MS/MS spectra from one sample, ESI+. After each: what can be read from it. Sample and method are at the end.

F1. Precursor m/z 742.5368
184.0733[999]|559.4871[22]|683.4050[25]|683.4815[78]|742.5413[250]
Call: Ion formula probably C41H77NO8P+. Likely class: Glycerophospholipids. RT = 6.6 min Energy setting: 23.

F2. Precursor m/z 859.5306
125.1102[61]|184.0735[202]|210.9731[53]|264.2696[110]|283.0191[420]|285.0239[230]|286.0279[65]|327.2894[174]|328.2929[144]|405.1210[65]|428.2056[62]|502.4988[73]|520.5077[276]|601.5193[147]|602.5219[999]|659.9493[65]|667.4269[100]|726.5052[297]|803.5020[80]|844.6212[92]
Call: Ion formula probably C43H81NaO13P+. RT = 6.6 min Energy setting: 23.

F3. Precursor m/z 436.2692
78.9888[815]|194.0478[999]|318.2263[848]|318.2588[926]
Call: Ion formula probably C24H38NO6+. Much of the strong signal is not assigned to this ion. RT = 6.6 min Energy setting: 23.

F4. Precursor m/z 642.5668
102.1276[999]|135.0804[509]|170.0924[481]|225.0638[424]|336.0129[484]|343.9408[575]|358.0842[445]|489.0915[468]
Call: Ion formula probably C38H76NO6+. This scan alone may not settle the call. RT = 6.7 min Energy setting: 23.

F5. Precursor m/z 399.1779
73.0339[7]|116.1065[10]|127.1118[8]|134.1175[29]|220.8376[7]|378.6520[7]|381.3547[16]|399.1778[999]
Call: Ion formula probably C21H28NaO6+. This ion alone may not settle the call. RT = 6.7 min Energy setting: 23.

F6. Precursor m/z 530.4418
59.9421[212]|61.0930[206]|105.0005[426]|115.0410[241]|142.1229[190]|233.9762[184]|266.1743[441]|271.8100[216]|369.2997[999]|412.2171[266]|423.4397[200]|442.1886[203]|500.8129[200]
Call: Fragments: 369.2997 C22H41O4+, 266.1743 C15H24NO3+. Ion formula probably C30H60NO6+. RT = 6.7 min Energy setting: 23.

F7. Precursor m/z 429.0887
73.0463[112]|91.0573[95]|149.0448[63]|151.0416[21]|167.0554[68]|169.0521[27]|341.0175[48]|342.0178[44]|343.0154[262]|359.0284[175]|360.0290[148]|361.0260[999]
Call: Losses from the precursor: C5H8 to 361.0260. No confident formula. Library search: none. RT = 6.7 min Energy setting: 23.

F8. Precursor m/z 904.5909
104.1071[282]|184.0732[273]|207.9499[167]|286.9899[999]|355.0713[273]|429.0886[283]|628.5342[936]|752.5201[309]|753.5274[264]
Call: Ion formula probably C47H87NO13P+. RT = 6.7 min Energy setting: 23.

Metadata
Source: Homo sapiens
Instrument: Thermo Orbitrap Exploris 240
Sample: treatment: mock infection; material: cultured fibroblast cells; time: 24 hours post infection; strain: HFF-hTERT fibroblasts; infection status: Uninfected; sample source: Primary human fibroblast cells (HFF)
Study: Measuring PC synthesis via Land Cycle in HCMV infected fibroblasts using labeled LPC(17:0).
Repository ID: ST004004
